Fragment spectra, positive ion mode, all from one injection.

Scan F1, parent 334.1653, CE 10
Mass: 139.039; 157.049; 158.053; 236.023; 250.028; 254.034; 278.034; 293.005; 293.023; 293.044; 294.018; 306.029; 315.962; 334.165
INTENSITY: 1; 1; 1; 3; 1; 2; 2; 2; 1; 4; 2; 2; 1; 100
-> Composition C18H24NO5+; not identified further. This scan alone may not settle the call.

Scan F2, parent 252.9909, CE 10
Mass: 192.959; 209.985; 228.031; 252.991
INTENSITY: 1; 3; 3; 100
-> Ion formula probably C9H8Cl2N2NaO+. (p = 0.68).
Assigned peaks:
- 209.985 C8H7Cl2NNa+ (loss of HNCO)
- 252.991 C9H8Cl2N2NaO+ (precursor)

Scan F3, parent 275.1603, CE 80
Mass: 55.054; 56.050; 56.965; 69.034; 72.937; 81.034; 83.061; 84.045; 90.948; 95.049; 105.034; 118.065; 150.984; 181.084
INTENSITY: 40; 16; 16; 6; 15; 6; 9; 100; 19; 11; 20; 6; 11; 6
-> Ion C12H23N2O5+, likely [M+H]+ of C12H22N2O5; structure open. This ion alone may not settle the call. (p = 0.74).
Assigned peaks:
- 55.054 C4H7+
- 56.050 C3H6N+
- 69.034 C4H5O+
- 81.034 C5H5O+ (loss of C7H18N2O4)
- 83.061 C4H7N2+ (loss of C8H16O5)
- 84.045 C4H6NO+ (loss of C8H17NO4)
- 95.049 C6H7O+ (loss of C6H16N2O4)
- 105.034 C7H5O+ (loss of C5H18N2O4)
- 118.065 C8H8N+ (loss of C4H15NO5)

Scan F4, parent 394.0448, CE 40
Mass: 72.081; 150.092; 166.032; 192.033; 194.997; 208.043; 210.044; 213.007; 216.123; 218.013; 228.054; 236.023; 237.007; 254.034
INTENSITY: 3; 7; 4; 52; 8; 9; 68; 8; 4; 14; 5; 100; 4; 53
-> Mass differences fit C6H8O6 to 218.013. Fragments with one fitting formula: 150.092 C9H12NO+. Formula candidates: C13H16NO11S+ 0.33. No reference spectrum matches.

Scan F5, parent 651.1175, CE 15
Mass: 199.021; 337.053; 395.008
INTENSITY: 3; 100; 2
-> Ion formula probably C26H28NaO18+. (p = 0.70).
Assigned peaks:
- 337.053 C13H14NaO9+

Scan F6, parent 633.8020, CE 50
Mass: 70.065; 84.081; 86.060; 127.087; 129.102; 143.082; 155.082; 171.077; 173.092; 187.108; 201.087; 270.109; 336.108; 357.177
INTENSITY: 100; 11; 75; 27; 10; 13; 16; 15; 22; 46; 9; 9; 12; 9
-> Fragments with one fitting formula: 173.092 C7H13N2O3+, 171.077 C7H11N2O3+, 155.082 C7H11N2O2+, 143.082 C6H11N2O2+, 129.102 C6H13N2O+, 127.087 C6H11N2O+, 86.060 C4H8NO+, 84.081 C5H10N+, 70.065 C4H8N+. Possible markers: 70.065 (proline immonium). No confident formula. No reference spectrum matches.

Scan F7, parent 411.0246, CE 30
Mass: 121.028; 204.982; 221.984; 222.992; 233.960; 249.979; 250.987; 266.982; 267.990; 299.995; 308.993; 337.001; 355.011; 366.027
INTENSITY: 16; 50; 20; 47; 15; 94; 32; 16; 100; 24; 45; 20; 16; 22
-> Ion formula probably C19H13ClNaO7+. This scan alone may not settle the call. (p = 0.75).
Assigned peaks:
- 121.028 C7H5O2+
- 267.990 C13H6ClNaO3+•
- 308.993 C15H7ClNaO4+ (loss of C4H6O3)
- 366.027 C18H12ClNaO5+•

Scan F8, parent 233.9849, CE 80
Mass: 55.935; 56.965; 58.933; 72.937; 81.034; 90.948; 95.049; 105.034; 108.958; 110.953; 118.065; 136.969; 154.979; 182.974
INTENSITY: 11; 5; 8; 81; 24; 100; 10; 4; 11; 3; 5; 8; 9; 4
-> Likely inorganic or metal-containing ion. (p = 0.80).

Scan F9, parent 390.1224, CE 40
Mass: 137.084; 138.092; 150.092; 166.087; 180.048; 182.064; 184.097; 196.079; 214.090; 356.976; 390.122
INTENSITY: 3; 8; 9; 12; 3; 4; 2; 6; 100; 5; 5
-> Mass differences fit C6H8O6 to 214.090. Formula candidates: C16H24NO8S+ 0.79. Under C16H24NO8S+: fragments: 214.090 C10H16NO2S+, 196.079 C10H14NOS+, 166.087 C9H12NO2+, 150.092 C9H12NO+. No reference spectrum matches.

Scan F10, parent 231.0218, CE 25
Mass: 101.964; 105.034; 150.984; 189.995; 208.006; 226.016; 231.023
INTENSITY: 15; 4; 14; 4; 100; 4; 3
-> Probably not a sample metabolite as such: iron adduct ion, FeC10H11N2O+. (p = 0.68).

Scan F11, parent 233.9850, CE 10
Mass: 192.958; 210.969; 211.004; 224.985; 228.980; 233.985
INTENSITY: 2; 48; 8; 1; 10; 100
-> Likely inorganic or metal-containing ion. (p = 0.80).

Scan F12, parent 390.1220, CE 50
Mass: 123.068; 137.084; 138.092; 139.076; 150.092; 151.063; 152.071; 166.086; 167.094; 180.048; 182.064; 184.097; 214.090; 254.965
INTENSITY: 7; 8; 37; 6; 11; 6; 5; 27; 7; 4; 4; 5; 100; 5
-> Mass differences fit C6H8O6 to 214.090. Formula candidates: C16H24NO8S+ 0.83. Under C16H24NO8S+: assigned ions: 214.090 C10H16NO2S+, 184.097 C9H14NO3+, 166.086 C9H12NO2+, 152.071 C8H10NO2+, 150.092 C9H12NO+, 139.076 C8H11O2+. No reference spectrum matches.

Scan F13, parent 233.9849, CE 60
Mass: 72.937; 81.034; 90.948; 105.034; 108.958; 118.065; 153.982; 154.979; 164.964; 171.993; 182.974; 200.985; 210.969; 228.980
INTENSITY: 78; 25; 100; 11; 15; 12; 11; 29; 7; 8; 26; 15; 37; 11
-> Likely inorganic or metal-containing ion. (p = 0.80).

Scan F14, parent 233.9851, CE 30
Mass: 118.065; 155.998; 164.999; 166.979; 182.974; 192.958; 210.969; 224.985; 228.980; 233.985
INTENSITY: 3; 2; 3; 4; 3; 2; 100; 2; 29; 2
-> Likely inorganic or metal-containing ion. (p = 0.80).

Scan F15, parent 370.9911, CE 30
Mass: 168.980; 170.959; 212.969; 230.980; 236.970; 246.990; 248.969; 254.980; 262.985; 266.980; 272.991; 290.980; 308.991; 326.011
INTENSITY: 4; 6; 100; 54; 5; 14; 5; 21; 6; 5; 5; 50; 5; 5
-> Likely inorganic or metal-containing ion. (p = 0.80).

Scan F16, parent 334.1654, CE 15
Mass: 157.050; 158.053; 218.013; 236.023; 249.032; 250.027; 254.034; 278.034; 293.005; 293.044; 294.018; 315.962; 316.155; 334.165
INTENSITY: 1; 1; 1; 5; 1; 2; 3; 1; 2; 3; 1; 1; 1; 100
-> Composition C18H24NO5+; not identified further. This scan alone may not settle the call.

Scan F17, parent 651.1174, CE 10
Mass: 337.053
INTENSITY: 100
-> Ion formula probably C26H28NaO18+. (p = 0.70).
Assigned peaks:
- 337.053 C13H14NaO9+

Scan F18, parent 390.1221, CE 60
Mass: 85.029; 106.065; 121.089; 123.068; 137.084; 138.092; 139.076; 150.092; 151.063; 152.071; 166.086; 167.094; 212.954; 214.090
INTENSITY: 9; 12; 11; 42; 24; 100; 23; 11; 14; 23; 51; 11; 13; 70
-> Mass differences fit C6H8O6 to 214.090. Formula candidates: C16H24NO8S+ 0.83. Under C16H24NO8S+: fragments: 214.090 C10H16NO2S+, 166.086 C9H12NO2+, 152.071 C8H10NO2+, 150.092 C9H12NO+, 139.076 C8H11O2+, 85.029 C4H5O2+. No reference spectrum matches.

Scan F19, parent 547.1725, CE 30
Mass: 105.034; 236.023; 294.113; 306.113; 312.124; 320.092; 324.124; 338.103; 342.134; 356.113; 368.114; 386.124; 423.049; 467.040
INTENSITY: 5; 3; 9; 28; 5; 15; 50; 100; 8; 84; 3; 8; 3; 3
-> Formula candidates: C24H32N2NaO9S+ 0.40; C29H27N2O9+ 0.11. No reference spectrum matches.

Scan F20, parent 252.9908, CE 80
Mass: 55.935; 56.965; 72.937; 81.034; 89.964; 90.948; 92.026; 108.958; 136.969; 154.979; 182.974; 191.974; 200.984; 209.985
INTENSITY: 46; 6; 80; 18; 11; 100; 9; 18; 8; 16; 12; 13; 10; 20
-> Likely inorganic or metal-containing ion. (p = 0.80).

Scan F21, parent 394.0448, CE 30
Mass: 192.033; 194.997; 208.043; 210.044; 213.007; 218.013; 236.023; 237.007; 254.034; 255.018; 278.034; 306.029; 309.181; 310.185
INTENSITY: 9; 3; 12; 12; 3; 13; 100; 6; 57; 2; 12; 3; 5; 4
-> Mass differences fit C6H8O6 to 218.013. Formula candidates: C13H16NO11S+ 0.54. Under C13H16NO11S+: assigned ions: 278.034 C9H12NO7S+, 254.034 C7H12NO7S+, 237.007 C7H9O7S+, 236.023 C7H10NO6S+, 218.013 C7H8NO5S+, 210.044 C6H12NO5S+, 208.043 C10H10NO2S+, 192.033 C6H10NO4S+. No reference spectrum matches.

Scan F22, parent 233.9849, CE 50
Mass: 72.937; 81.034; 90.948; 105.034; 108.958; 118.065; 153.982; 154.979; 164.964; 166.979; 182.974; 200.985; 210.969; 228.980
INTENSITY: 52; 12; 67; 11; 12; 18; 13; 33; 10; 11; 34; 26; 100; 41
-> Likely inorganic or metal-containing ion. This scan alone may not settle the call. (p = 0.78).

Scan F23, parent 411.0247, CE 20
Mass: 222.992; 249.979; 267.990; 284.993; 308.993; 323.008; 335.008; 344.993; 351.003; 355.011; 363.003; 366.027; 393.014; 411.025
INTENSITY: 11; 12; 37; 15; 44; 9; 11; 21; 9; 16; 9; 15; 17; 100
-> Ion formula probably C19H13ClNaO7+. This scan alone may not settle the call. (p = 0.75).
Assigned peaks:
- 267.990 C13H6ClNaO3+•
- 284.993 C13H7ClNaO4+ (loss of C6H6O3)
- 308.993 C15H7ClNaO4+ (loss of C4H6O3)
- 323.008 C16H9ClNaO4+ (loss of C3H4O3)
- 335.008 C17H9ClNaO4+ (loss of C2H4O3)
- 351.003 C17H9ClNaO5+ (loss of C2H4O2)
- 363.003 C18H9ClNaO5+ (loss of CH4O2)
- 366.027 C18H12ClNaO5+•
- 393.014 C19H11ClNaO6+ (loss of H2O)
- 411.025 C19H13ClNaO7+ (precursor)

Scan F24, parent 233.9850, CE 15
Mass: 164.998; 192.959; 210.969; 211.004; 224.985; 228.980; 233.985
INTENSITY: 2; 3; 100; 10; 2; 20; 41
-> Likely inorganic or metal-containing ion. (p = 0.80).

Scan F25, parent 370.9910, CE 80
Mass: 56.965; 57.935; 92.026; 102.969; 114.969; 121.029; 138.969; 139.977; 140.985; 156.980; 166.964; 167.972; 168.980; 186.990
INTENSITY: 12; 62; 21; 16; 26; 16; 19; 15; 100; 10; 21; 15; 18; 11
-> Likely inorganic or metal-containing ion. (p = 0.80).

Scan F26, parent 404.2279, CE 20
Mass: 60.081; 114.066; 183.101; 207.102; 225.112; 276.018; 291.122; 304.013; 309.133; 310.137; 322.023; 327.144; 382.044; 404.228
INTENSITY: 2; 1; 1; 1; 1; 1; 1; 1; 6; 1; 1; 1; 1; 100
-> Ion C19H34NO8+, likely [M+H]+ of C19H33NO8; structure open. This scan alone may not settle the call. (p = 0.88).
Assigned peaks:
- 60.081 C3H10N+
- 183.101 C10H15O3+
- 207.102 C12H15O3+ (loss of C7H19NO5)
- 225.112 C12H17O4+ (loss of C7H17NO4)
- 291.122 C16H19O5+ (loss of C3H15NO3)
- 309.133 C16H21O6+ (loss of C3H13NO2)
- 327.144 C16H23O7+ (loss of C3H11NO)
- 404.228 C19H34NO8+ (precursor)

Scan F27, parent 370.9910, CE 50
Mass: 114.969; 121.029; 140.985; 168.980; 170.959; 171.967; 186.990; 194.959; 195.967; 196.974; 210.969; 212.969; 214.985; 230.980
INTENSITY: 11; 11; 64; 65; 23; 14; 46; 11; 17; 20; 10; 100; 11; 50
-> Likely inorganic or metal-containing ion. (p = 0.80).

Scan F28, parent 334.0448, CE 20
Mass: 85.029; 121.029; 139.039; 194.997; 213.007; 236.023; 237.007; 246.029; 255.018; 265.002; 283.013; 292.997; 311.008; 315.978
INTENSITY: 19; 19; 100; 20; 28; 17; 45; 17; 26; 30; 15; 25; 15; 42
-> Probably not a sample metabolite as such: calcium adduct ion, CaC10H16NO9+. (p = 0.53).

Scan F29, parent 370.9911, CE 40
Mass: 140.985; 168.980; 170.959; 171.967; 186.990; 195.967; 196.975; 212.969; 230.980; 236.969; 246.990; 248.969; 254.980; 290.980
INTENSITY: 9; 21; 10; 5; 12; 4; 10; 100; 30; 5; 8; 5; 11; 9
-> Likely inorganic or metal-containing ion. (p = 0.80).

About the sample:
Organism listed for the study: Homo sapiens
Study: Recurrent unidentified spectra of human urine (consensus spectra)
